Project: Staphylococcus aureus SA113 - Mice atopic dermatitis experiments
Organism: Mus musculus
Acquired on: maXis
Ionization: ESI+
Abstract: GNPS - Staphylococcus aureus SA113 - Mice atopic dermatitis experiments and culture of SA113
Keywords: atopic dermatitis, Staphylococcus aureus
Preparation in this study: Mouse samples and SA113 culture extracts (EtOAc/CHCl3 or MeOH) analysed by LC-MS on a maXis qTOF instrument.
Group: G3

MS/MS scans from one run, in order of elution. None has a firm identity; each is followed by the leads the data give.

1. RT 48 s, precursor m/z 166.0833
103.0532 / 2
120.0802 / 78 C8H10N+
121.0840 / 6
131.0499 / 2
149.0598 / 5 C9H9O2+
166.0856 / 100 C9H12NO2+ precursor
Call: Composition C9H12NO2+; not identified further. (p = 0.92).
Ranked candidates: Cinnamic acid, O=C(O)C=Cc1ccccc1 as [M+NH4]+, p=0.30; Phenylalanine, NC(Cc1ccccc1)C(=O)O as [M+H]+, p=0.08; other, p=0.62

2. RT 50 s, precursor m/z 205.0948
97.0573 / 5
129.1100 / 7
146.0621 / 12
159.0678 / 6
160.0826 / 5
175.0523 / 5 C9H7N2O2+
188.0704 / 100 C11H10NO2+
189.0748 / 24
192.9791 / 5
205.0939 / 28
Call: [M+H]+ of C11H12N2O2, probably Tryptophan, NC(Cc1c[nH]c2ccccc12)C(=O)O. (p = 0.75).
Ranked candidates for C11H12N2O2 [M+H]+: Tryptophan, NC(Cc1c[nH]c2ccccc12)C(=O)O, p=0.75; other, p=0.25

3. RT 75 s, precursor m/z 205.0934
105.0679 / 2
118.0242 / 2
118.0673 / 2
146.0595 / 12 C9H8NO+
169.0856 / 2
170.0708 / 3
185.9715 / 2
188.0350 / 6
188.0711 / 100 C11H10NO2+
189.0735 / 15
Call: Tentatively Tryptophan, NC(Cc1c[nH]c2ccccc12)C(=O)O (C11H12N2O2, [M+H]+). A better scan would help confirm this. (p = 0.65).
Ranked candidates for C11H12N2O2 [M+H]+: Tryptophan, NC(Cc1c[nH]c2ccccc12)C(=O)O, p=0.65; other, p=0.35

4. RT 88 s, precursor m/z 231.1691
86.0961 / 36 C5H12N+
87.1002 / 3
88.1018 / 2
118.0895 / 2
122.0892 / 4
162.9977 / 3
174.0819 / 2
185.1156 / 2
185.1607 / 4
231.1698 / 100 C11H23N2O3+ precursor
Call: Likely formula C11H22N2O3 ([M+H]+, ion C11H23N2O3+). Likely class: Carboxylic acids and derivatives. A better scan would help confirm this. (p = 0.84).
Ranked candidates for C11H22N2O3 [M+H]+: Leucylvaline, CC(C)CC(N)C(=O)NC(C(=O)O)C(C)C, p=0.08; H-Ile-Val-OH, CCC(C)C(N)C(=O)NC(C(=O)O)C(C)C, p=0.03; other, p=0.89

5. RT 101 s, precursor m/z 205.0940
144.0802 / 3
146.0601 / 9 C9H8NO+
159.0916 / 3
170.0595 / 2
188.0703 / 100 C11H10NO2+
189.0728 / 12
205.0966 / 30 C11H13N2O2+ precursor
Call: [M+H]+ of C11H12N2O2; a weak lead is Tryptophan, NC(Cc1c[nH]c2ccccc12)C(=O)O or something close to it. Likely class: Indoles and derivatives. (p = 0.67).
Ranked candidates for C11H12N2O2 [M+H]+: Tryptophan, NC(Cc1c[nH]c2ccccc12)C(=O)O, p=0.45; other, p=0.55

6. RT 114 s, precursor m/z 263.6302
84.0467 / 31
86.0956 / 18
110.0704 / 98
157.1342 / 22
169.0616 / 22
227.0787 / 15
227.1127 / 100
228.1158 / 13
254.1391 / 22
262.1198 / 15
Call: Formula: undetermined. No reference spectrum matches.

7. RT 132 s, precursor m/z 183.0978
93.0706 / 7 C7H9+
95.0818 / 5
97.0642 / 4 C6H9O+
119.0854 / 3 C9H11+
123.0794 / 6 C8H11O+
125.0576 / 13
137.0977 / 4 C9H13O+
155.1067 / 5 C9H15O2+
165.0909 / 40 C10H13O2+
183.1014 / 100 C10H15O3+ precursor
Call: Best ion formula, uncertain: C10H15O3+. (p = 0.81)

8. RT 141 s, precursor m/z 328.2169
86.0952 / 6 C5H12N+
116.0709 / 93 C5H10NO2+
117.0735 / 7
185.1644 / 42 C10H21N2O+
186.1672 / 5
213.1590 / 100 C11H21N2O2+
214.1585 / 10 C15H20N+
229.1564 / 9 C11H21N2O3+
280.1649 / 4
326.1682 / 19
Call: [M+H]+ of C16H29N3O4; a weak lead is Ile-Val-Pro, CCC(C)C(N)C(=O)NC(C(=O)N1CCCC1C(=O)O)C(C)C or something close to it. (p = 0.52).
Ranked candidates for C16H29N3O4 [M+H]+: Val-Leu-Pro, CC(C)CC(NC(=O)C(N)C(C)C)C(=O)N1CCCC1C(=O)O, p=0.29; Val-Ile-Pro, CCC(C)C(NC(=O)C(N)C(C)C)C(=O)N1CCCC1C(=O)O, p=0.14; Ile-Val-Pro, CCC(C)C(N)C(=O)NC(C(=O)N1CCCC1C(=O)O)C(C)C, p=0.06; Leu-Val-Pro, CC(C)CC(N)C(=O)NC(C(=O)N1CCCC1C(=O)O)C(C)C, p=0.05; other, p=0.46

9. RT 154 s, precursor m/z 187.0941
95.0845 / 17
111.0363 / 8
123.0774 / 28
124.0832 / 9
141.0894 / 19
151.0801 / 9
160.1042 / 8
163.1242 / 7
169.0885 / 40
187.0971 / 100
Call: Best ion formula, uncertain: C9H15O4+. A better scan would help confirm this.

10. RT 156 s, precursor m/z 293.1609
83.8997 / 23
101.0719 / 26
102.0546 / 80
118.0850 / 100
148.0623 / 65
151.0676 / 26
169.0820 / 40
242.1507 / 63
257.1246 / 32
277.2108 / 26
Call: Low-mass fragments fit 118.0850 C5H12NO2+, 102.0546 C4H8NO2+, 101.0719 C4H9N2O+. Formula: undetermined. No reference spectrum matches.

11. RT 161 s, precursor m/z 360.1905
104.0533 / 14 C4H10NS+
153.1027 / 7 C8H13N2O+
172.0499 / 7 C9H6N3O+
183.0840 / 8 C10H15OS+
214.1331 / 7 C13H16N3+
215.1338 / 8
229.1512 / 92
230.1586 / 26 C12H24NOS+
343.1700 / 7 C16H27N2O4S+
360.1919 / 100 C16H30N3O4S+ precursor
Call: Best ion formula, uncertain: C16H30N3O4S+. (p = 0.58).
Ranked candidates for C16H29N3O4S [M+H]+: Met-Pro-Ile, CCC(C)C(NC(=O)C1CCCN1C(=O)C(N)CCSC)C(=O)O, p=0.41; Met-Pro-Leu, CSCCC(N)C(=O)N1CCCC1C(=O)NC(CC(C)C)C(=O)O, p=0.03; other, p=0.56

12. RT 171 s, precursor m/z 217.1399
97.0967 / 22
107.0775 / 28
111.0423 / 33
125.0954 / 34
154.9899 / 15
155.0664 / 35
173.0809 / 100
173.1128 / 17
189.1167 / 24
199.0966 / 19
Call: Best ion formula, uncertain: C11H21O4+. This ion alone may not settle the call.

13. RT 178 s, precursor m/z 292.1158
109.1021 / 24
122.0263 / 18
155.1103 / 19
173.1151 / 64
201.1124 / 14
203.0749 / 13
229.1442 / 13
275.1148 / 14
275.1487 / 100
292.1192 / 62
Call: Low-mass fragments fit 109.1021 C8H13+. Formula: undetermined. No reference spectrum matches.

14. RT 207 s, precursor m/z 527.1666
181.0493 / 100 C9H9O4+
182.0516 / 10
185.0805 / 22 C9H13O4+
186.0857 / 2
199.0602 / 11 C9H11O5+
229.1553 / 4
325.0924 / 5 C15H17O8+
343.1010 / 23 C15H19O9+
Call: [M+H]+ of C24H30O13; a weak lead is COc1cc(C(=O)OCC2OC(Oc3cc(OC)c(OC)c(OC)c3)C(O)C(O)C2O)cc(OC)c1O or something close to it. Likely class: Tannins. (p = 0.53).
Ranked candidates for C24H30O13 [M+H]+: COc1cc(C(=O)OCC2OC(Oc3cc(OC)c(OC)c(OC)c3)C(O)C(O)C2O)cc(OC)c1O, p=0.12; COc1cc(OC)c(OC2OC(COC(=O)c3cc(OC)c(O)c(OC)c3)C(O)C(O)C2O)c(OC)c1 (in silico), p=0.04; other, p=0.84

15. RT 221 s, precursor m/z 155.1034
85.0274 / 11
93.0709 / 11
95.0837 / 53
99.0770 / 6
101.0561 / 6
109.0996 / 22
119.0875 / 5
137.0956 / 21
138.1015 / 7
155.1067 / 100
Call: Losses from the precursor: CH2O2 to 109.0996, C2H4O2 to 95.0837. Formula: undetermined. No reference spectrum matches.
